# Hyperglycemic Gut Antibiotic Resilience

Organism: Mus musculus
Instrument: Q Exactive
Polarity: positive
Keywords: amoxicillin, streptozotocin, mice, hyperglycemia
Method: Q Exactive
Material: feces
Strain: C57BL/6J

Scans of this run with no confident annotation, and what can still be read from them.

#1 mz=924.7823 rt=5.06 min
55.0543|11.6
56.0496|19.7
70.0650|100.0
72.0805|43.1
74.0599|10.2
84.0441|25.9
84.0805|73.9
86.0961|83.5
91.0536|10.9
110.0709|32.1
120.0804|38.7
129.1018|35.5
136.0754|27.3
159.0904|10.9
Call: Fragments with one fitting formula: 159.0904 C10H11N2+, 120.0804 C8H10N+, 91.0536 C7H7+, 86.0961 C5H12N+, 84.0805 C5H10N+, 84.0441 C4H6NO+, 74.0599 C3H8NO+, 72.0805 C4H10N+, 70.0650 C4H8N+, 56.0496 C3H6N+, 55.0543 C4H7+. Commonly read as 120.0804 (phenylalanine immonium), 86.0961 (leucine or isoleucine immonium), 84.0805 (lysine or pipecolate immonium), though other structures fit.

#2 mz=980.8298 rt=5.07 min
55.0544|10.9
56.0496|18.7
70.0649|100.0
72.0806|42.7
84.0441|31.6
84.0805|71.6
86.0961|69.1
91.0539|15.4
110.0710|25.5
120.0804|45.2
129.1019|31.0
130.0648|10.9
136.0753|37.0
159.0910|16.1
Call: Fragments with one fitting formula: 159.0910 C10H11N2+, 130.0648 C9H8N+, 120.0804 C8H10N+, 91.0539 C7H7+, 86.0961 C5H12N+, 84.0805 C5H10N+, 84.0441 C4H6NO+, 72.0806 C4H10N+, 70.0649 C4H8N+, 56.0496 C3H6N+, 55.0544 C4H7+. Commonly read as 159.0910 (tryptophan immonium), 120.0804 (phenylalanine immonium), 91.0539 (benzyl or tropylium), though other structures fit.

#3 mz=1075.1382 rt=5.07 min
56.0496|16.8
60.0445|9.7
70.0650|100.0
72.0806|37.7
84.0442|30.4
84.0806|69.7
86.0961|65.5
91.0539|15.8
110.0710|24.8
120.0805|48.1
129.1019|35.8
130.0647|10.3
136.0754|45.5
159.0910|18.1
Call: Fragments with one fitting formula: 159.0910 C10H11N2+, 136.0754 C8H10NO+, 130.0647 C9H8N+, 120.0805 C8H10N+, 91.0539 C7H7+, 86.0961 C5H12N+, 84.0806 C5H10N+, 84.0442 C4H6NO+, 72.0806 C4H10N+, 70.0650 C4H8N+, 60.0445 C2H6NO+, 56.0496 C3H6N+. Commonly read as 159.0910 (tryptophan immonium), 136.0754 (tyrosine immonium), 120.0805 (phenylalanine immonium), though other structures fit.

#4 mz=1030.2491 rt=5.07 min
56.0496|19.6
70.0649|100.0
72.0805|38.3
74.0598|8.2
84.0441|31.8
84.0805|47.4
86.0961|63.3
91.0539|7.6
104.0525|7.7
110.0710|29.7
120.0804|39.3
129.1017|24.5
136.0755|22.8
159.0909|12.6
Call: Fragments with one fitting formula: 159.0909 C10H11N2+, 136.0755 C8H10NO+, 120.0804 C8H10N+, 91.0539 C7H7+, 86.0961 C5H12N+, 84.0805 C5H10N+, 84.0441 C4H6NO+, 74.0598 C3H8NO+, 72.0805 C4H10N+, 70.0649 C4H8N+, 56.0496 C3H6N+. Commonly read as 136.0755 (tyrosine immonium), 120.0804 (phenylalanine immonium), 86.0961 (leucine or isoleucine immonium), though other structures fit.

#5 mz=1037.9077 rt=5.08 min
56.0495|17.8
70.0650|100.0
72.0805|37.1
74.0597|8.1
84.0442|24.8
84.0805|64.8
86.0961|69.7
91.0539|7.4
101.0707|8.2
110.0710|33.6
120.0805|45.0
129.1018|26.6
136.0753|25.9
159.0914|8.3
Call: Fragments with one fitting formula: 159.0914 C10H11N2+, 120.0805 C8H10N+, 101.0707 C4H9N2O+, 91.0539 C7H7+, 86.0961 C5H12N+, 84.0805 C5H10N+, 84.0442 C4H6NO+, 74.0597 C3H8NO+, 72.0805 C4H10N+, 70.0650 C4H8N+, 56.0495 C3H6N+. Commonly read as 120.0805 (phenylalanine immonium), 86.0961 (leucine or isoleucine immonium), 84.0805 (lysine or pipecolate immonium), though other structures fit.

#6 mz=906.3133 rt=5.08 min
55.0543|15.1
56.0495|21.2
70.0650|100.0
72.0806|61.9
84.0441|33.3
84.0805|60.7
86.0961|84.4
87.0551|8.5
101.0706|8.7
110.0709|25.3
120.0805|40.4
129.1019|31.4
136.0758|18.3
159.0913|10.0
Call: Fragments with one fitting formula: 159.0913 C10H11N2+, 136.0758 C8H10NO+, 120.0805 C8H10N+, 101.0706 C4H9N2O+, 87.0551 C3H7N2O+, 86.0961 C5H12N+, 84.0805 C5H10N+, 84.0441 C4H6NO+, 72.0806 C4H10N+, 70.0650 C4H8N+, 56.0495 C3H6N+, 55.0543 C4H7+. Commonly read as 136.0758 (tyrosine immonium), 120.0805 (phenylalanine immonium), 86.0961 (leucine or isoleucine immonium), though other structures fit.

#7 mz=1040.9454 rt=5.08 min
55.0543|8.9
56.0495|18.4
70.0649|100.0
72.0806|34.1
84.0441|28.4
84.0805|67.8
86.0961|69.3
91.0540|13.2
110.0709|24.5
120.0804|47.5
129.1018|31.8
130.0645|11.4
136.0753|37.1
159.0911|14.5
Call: Fragments with one fitting formula: 159.0911 C10H11N2+, 130.0645 C9H8N+, 120.0804 C8H10N+, 110.0709 C5H8N3+, 91.0540 C7H7+, 86.0961 C5H12N+, 84.0805 C5H10N+, 84.0441 C4H6NO+, 72.0806 C4H10N+, 70.0649 C4H8N+, 56.0495 C3H6N+, 55.0543 C4H7+. Commonly read as 120.0804 (phenylalanine immonium), 110.0709 (histidine immonium), 86.0961 (leucine or isoleucine immonium), though other structures fit.

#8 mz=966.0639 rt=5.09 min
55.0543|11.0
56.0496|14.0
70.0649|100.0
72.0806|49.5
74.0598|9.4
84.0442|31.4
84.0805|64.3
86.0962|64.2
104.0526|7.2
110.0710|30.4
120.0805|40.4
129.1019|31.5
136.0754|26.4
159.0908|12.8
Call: Fragments with one fitting formula: 159.0908 C10H11N2+, 136.0754 C8H10NO+, 120.0805 C8H10N+, 86.0962 C5H12N+, 84.0805 C5H10N+, 84.0442 C4H6NO+, 74.0598 C3H8NO+, 72.0806 C4H10N+, 70.0649 C4H8N+, 56.0496 C3H6N+, 55.0543 C4H7+. Commonly read as 136.0754 (tyrosine immonium), 120.0805 (phenylalanine immonium), 86.0962 (leucine or isoleucine immonium), though other structures fit.

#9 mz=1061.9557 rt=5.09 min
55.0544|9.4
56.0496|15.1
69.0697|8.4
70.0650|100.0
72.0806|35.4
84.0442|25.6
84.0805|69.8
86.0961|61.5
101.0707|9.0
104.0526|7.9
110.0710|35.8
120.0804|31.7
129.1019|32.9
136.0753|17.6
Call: Fragments with one fitting formula: 120.0804 C8H10N+, 101.0707 C4H9N2O+, 86.0961 C5H12N+, 84.0805 C5H10N+, 84.0442 C4H6NO+, 72.0806 C4H10N+, 70.0650 C4H8N+, 69.0697 C5H9+, 56.0496 C3H6N+, 55.0544 C4H7+. Commonly read as 120.0804 (phenylalanine immonium), 86.0961 (leucine or isoleucine immonium), 84.0805 (lysine or pipecolate immonium), though other structures fit.

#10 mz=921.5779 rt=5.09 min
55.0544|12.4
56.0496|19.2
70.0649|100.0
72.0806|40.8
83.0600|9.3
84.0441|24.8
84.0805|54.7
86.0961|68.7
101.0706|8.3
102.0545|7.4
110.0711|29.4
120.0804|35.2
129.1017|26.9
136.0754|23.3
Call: Fragments with one fitting formula: 136.0754 C8H10NO+, 120.0804 C8H10N+, 102.0545 C4H8NO2+, 101.0706 C4H9N2O+, 86.0961 C5H12N+, 84.0805 C5H10N+, 84.0441 C4H6NO+, 83.0600 C4H7N2+, 72.0806 C4H10N+, 70.0649 C4H8N+, 56.0496 C3H6N+, 55.0544 C4H7+. Commonly read as 136.0754 (tyrosine immonium), 120.0804 (phenylalanine immonium), 86.0961 (leucine or isoleucine immonium), though other structures fit.

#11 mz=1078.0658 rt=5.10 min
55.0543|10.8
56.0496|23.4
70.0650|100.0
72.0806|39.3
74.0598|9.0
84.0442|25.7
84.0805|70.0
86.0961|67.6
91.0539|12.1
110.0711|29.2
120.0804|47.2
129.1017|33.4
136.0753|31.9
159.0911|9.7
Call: Fragments with one fitting formula: 159.0911 C10H11N2+, 120.0804 C8H10N+, 91.0539 C7H7+, 86.0961 C5H12N+, 84.0805 C5H10N+, 84.0442 C4H6NO+, 74.0598 C3H8NO+, 72.0806 C4H10N+, 70.0650 C4H8N+, 56.0496 C3H6N+, 55.0543 C4H7+. Commonly read as 120.0804 (phenylalanine immonium), 86.0961 (leucine or isoleucine immonium), 84.0805 (lysine or pipecolate immonium), though other structures fit.

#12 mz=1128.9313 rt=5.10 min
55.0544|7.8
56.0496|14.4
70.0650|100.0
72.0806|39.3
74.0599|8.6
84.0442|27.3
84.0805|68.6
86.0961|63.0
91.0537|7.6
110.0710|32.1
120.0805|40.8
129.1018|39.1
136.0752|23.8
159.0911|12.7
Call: Fragments with one fitting formula: 159.0911 C10H11N2+, 120.0805 C8H10N+, 91.0537 C7H7+, 86.0961 C5H12N+, 84.0805 C5H10N+, 84.0442 C4H6NO+, 74.0599 C3H8NO+, 72.0806 C4H10N+, 70.0650 C4H8N+, 56.0496 C3H6N+, 55.0544 C4H7+. Commonly read as 120.0805 (phenylalanine immonium), 86.0961 (leucine or isoleucine immonium), 84.0805 (lysine or pipecolate immonium), though other structures fit.

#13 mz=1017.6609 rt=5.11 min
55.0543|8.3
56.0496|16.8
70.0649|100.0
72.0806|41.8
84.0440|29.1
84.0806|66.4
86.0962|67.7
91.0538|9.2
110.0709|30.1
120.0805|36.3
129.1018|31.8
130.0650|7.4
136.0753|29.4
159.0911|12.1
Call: Fragments with one fitting formula: 159.0911 C10H11N2+, 130.0650 C9H8N+, 120.0805 C8H10N+, 91.0538 C7H7+, 86.0962 C5H12N+, 84.0806 C5H10N+, 84.0440 C4H6NO+, 72.0806 C4H10N+, 70.0649 C4H8N+, 56.0496 C3H6N+, 55.0543 C4H7+. Commonly read as 120.0805 (phenylalanine immonium), 86.0962 (leucine or isoleucine immonium), 84.0806 (lysine or pipecolate immonium), though other structures fit.

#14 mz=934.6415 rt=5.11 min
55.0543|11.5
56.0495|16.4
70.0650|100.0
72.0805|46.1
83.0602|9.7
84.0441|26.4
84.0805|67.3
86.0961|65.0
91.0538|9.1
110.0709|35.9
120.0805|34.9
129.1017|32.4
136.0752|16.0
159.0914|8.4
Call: Fragments with one fitting formula: 159.0914 C10H11N2+, 120.0805 C8H10N+, 110.0709 C5H8N3+, 91.0538 C7H7+, 86.0961 C5H12N+, 84.0805 C5H10N+, 84.0441 C4H6NO+, 83.0602 C4H7N2+, 72.0805 C4H10N+, 70.0650 C4H8N+, 56.0495 C3H6N+, 55.0543 C4H7+. Commonly read as 120.0805 (phenylalanine immonium), 110.0709 (histidine immonium), 86.0961 (leucine or isoleucine immonium), though other structures fit.

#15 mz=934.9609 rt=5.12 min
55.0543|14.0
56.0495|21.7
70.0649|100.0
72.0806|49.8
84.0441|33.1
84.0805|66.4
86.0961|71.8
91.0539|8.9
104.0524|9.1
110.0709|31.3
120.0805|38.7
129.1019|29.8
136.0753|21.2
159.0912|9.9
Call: Fragments with one fitting formula: 159.0912 C10H11N2+, 120.0805 C8H10N+, 110.0709 C5H8N3+, 91.0539 C7H7+, 86.0961 C5H12N+, 84.0805 C5H10N+, 84.0441 C4H6NO+, 72.0806 C4H10N+, 70.0649 C4H8N+, 56.0495 C3H6N+, 55.0543 C4H7+. Commonly read as 120.0805 (phenylalanine immonium), 110.0709 (histidine immonium), 86.0961 (leucine or isoleucine immonium), though other structures fit.

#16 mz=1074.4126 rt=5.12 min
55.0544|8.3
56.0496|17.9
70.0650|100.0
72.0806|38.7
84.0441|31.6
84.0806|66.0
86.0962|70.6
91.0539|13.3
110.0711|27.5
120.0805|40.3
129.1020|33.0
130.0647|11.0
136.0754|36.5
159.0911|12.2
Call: Fragments with one fitting formula: 159.0911 C10H11N2+, 130.0647 C9H8N+, 129.1020 C6H13N2O+, 120.0805 C8H10N+, 91.0539 C7H7+, 86.0962 C5H12N+, 84.0806 C5H10N+, 84.0441 C4H6NO+, 72.0806 C4H10N+, 70.0650 C4H8N+, 56.0496 C3H6N+, 55.0544 C4H7+. Commonly read as 120.0805 (phenylalanine immonium), 86.0962 (leucine or isoleucine immonium), 84.0806 (lysine or pipecolate immonium), though other structures fit.

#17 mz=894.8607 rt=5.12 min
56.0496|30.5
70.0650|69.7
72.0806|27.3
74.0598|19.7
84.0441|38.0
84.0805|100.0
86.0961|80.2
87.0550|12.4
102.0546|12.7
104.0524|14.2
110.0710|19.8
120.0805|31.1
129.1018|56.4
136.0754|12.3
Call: Fragments with one fitting formula: 136.0754 C8H10NO+, 120.0805 C8H10N+, 102.0546 C4H8NO2+, 87.0550 C3H7N2O+, 86.0961 C5H12N+, 84.0805 C5H10N+, 84.0441 C4H6NO+, 74.0598 C3H8NO+, 72.0806 C4H10N+, 70.0650 C4H8N+, 56.0496 C3H6N+. Commonly read as 120.0805 (phenylalanine immonium), 86.0961 (leucine or isoleucine immonium), 84.0805 (lysine or pipecolate immonium), though other structures fit.

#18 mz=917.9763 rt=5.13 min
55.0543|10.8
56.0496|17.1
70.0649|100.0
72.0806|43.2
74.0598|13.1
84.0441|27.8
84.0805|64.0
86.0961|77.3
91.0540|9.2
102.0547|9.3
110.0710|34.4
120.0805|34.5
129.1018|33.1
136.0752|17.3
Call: Fragments with one fitting formula: 120.0805 C8H10N+, 102.0547 C4H8NO2+, 91.0540 C7H7+, 86.0961 C5H12N+, 84.0805 C5H10N+, 84.0441 C4H6NO+, 74.0598 C3H8NO+, 72.0806 C4H10N+, 70.0649 C4H8N+, 56.0496 C3H6N+, 55.0543 C4H7+. Commonly read as 120.0805 (phenylalanine immonium), 86.0961 (leucine or isoleucine immonium), 84.0805 (lysine or pipecolate immonium), though other structures fit.

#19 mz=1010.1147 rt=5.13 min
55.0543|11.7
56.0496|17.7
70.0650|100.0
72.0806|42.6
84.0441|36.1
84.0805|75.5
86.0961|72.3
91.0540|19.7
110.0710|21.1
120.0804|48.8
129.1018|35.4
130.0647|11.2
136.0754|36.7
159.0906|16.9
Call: Fragments with one fitting formula: 159.0906 C10H11N2+, 136.0754 C8H10NO+, 130.0647 C9H8N+, 120.0804 C8H10N+, 91.0540 C7H7+, 86.0961 C5H12N+, 84.0805 C5H10N+, 84.0441 C4H6NO+, 72.0806 C4H10N+, 70.0650 C4H8N+, 56.0496 C3H6N+, 55.0543 C4H7+. Commonly read as 159.0906 (tryptophan immonium), 136.0754 (tyrosine immonium), 120.0804 (phenylalanine immonium), though other structures fit.

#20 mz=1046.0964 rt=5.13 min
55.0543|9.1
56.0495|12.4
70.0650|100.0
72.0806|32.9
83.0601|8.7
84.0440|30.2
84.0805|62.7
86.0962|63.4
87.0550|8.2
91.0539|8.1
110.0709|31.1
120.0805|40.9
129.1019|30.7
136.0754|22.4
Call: Fragments with one fitting formula: 136.0754 C8H10NO+, 120.0805 C8H10N+, 110.0709 C5H8N3+, 91.0539 C7H7+, 87.0550 C3H7N2O+, 86.0962 C5H12N+, 84.0805 C5H10N+, 84.0440 C4H6NO+, 83.0601 C4H7N2+, 72.0806 C4H10N+, 70.0650 C4H8N+, 56.0495 C3H6N+, 55.0543 C4H7+. Commonly read as 136.0754 (tyrosine immonium), 120.0805 (phenylalanine immonium), 110.0709 (histidine immonium), though other structures fit.

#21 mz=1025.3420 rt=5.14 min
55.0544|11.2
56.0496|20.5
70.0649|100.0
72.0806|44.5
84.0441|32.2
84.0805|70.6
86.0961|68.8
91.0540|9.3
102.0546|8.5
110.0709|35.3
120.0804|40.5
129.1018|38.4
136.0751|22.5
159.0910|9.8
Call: Fragments with one fitting formula: 159.0910 C10H11N2+, 120.0804 C8H10N+, 102.0546 C4H8NO2+, 91.0540 C7H7+, 86.0961 C5H12N+, 84.0805 C5H10N+, 84.0441 C4H6NO+, 72.0806 C4H10N+, 70.0649 C4H8N+, 56.0496 C3H6N+, 55.0544 C4H7+. Commonly read as 120.0804 (phenylalanine immonium), 86.0961 (leucine or isoleucine immonium), 84.0805 (lysine or pipecolate immonium), though other structures fit.

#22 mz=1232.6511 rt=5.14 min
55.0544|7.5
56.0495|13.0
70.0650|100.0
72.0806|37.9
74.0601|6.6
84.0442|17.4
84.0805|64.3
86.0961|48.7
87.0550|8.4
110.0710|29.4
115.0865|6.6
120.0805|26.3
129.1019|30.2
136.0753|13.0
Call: Fragments with one fitting formula: 120.0805 C8H10N+, 115.0865 C5H11N2O+, 87.0550 C3H7N2O+, 86.0961 C5H12N+, 84.0805 C5H10N+, 84.0442 C4H6NO+, 74.0601 C3H8NO+, 72.0806 C4H10N+, 70.0650 C4H8N+, 56.0495 C3H6N+, 55.0544 C4H7+. Commonly read as 120.0805 (phenylalanine immonium), 86.0961 (leucine or isoleucine immonium), 84.0805 (lysine or pipecolate immonium), though other structures fit.

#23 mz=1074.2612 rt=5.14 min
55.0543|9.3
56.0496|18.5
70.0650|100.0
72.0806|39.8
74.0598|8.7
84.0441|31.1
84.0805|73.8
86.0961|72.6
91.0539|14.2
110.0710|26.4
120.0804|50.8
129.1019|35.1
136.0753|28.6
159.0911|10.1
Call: Fragments with one fitting formula: 159.0911 C10H11N2+, 120.0804 C8H10N+, 91.0539 C7H7+, 86.0961 C5H12N+, 84.0805 C5H10N+, 84.0441 C4H6NO+, 74.0598 C3H8NO+, 72.0806 C4H10N+, 70.0650 C4H8N+, 56.0496 C3H6N+, 55.0543 C4H7+. Commonly read as 120.0804 (phenylalanine immonium), 86.0961 (leucine or isoleucine immonium), 84.0805 (lysine or pipecolate immonium), though other structures fit.

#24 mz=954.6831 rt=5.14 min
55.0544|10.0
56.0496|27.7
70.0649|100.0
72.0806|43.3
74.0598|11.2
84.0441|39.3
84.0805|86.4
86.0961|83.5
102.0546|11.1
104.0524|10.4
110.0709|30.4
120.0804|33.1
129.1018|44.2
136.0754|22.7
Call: Fragments with one fitting formula: 120.0804 C8H10N+, 102.0546 C4H8NO2+, 86.0961 C5H12N+, 84.0805 C5H10N+, 84.0441 C4H6NO+, 74.0598 C3H8NO+, 72.0806 C4H10N+, 70.0649 C4H8N+, 56.0496 C3H6N+, 55.0544 C4H7+. Commonly read as 120.0804 (phenylalanine immonium), 86.0961 (leucine or isoleucine immonium), 84.0805 (lysine or pipecolate immonium), though other structures fit.

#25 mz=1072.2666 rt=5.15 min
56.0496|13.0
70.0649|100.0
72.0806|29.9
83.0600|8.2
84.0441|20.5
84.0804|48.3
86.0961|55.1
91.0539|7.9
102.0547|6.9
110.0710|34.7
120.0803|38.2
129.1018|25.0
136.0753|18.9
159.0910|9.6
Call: Fragments with one fitting formula: 159.0910 C10H11N2+, 120.0803 C8H10N+, 102.0547 C4H8NO2+, 91.0539 C7H7+, 86.0961 C5H12N+, 84.0804 C5H10N+, 84.0441 C4H6NO+, 83.0600 C4H7N2+, 72.0806 C4H10N+, 70.0649 C4H8N+, 56.0496 C3H6N+. Commonly read as 120.0803 (phenylalanine immonium), 86.0961 (leucine or isoleucine immonium), 84.0804 (lysine or pipecolate immonium), though other structures fit.

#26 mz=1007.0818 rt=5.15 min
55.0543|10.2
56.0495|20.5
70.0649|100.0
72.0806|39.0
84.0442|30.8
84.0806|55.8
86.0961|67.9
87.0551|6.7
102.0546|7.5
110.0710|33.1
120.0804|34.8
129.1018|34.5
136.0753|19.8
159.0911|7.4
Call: Fragments with one fitting formula: 159.0911 C10H11N2+, 120.0804 C8H10N+, 102.0546 C4H8NO2+, 87.0551 C3H7N2O+, 86.0961 C5H12N+, 84.0806 C5H10N+, 84.0442 C4H6NO+, 72.0806 C4H10N+, 70.0649 C4H8N+, 56.0495 C3H6N+, 55.0543 C4H7+. Commonly read as 120.0804 (phenylalanine immonium), 86.0961 (leucine or isoleucine immonium), 84.0806 (lysine or pipecolate immonium), though other structures fit.

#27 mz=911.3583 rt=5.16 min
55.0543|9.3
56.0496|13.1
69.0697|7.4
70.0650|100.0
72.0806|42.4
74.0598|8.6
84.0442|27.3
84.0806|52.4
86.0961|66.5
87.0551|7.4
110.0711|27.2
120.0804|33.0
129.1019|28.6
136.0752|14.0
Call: Fragments with one fitting formula: 129.1019 C6H13N2O+, 120.0804 C8H10N+, 87.0551 C3H7N2O+, 86.0961 C5H12N+, 84.0806 C5H10N+, 84.0442 C4H6NO+, 74.0598 C3H8NO+, 72.0806 C4H10N+, 70.0650 C4H8N+, 69.0697 C5H9+, 56.0496 C3H6N+, 55.0543 C4H7+. Commonly read as 120.0804 (phenylalanine immonium), 86.0961 (leucine or isoleucine immonium), 84.0806 (lysine or pipecolate immonium), though other structures fit.

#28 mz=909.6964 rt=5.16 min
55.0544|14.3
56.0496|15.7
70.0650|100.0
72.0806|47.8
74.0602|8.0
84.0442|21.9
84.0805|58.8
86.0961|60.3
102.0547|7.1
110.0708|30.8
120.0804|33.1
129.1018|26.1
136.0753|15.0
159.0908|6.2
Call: Fragments with one fitting formula: 159.0908 C10H11N2+, 120.0804 C8H10N+, 110.0708 C5H8N3+, 102.0547 C4H8NO2+, 86.0961 C5H12N+, 84.0805 C5H10N+, 84.0442 C4H6NO+, 74.0602 C3H8NO+, 72.0806 C4H10N+, 70.0650 C4H8N+, 56.0496 C3H6N+, 55.0544 C4H7+. Commonly read as 120.0804 (phenylalanine immonium), 110.0708 (histidine immonium), 86.0961 (leucine or isoleucine immonium), though other structures fit.

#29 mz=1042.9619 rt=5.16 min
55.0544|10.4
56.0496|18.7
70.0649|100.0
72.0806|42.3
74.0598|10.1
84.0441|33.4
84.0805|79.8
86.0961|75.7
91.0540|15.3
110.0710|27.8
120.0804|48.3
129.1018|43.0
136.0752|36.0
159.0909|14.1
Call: Fragments with one fitting formula: 159.0909 C10H11N2+, 120.0804 C8H10N+, 91.0540 C7H7+, 86.0961 C5H12N+, 84.0805 C5H10N+, 84.0441 C4H6NO+, 74.0598 C3H8NO+, 72.0806 C4H10N+, 70.0649 C4H8N+, 56.0496 C3H6N+, 55.0544 C4H7+. Commonly read as 120.0804 (phenylalanine immonium), 91.0540 (benzyl or tropylium), 86.0961 (leucine or isoleucine immonium), though other structures fit.
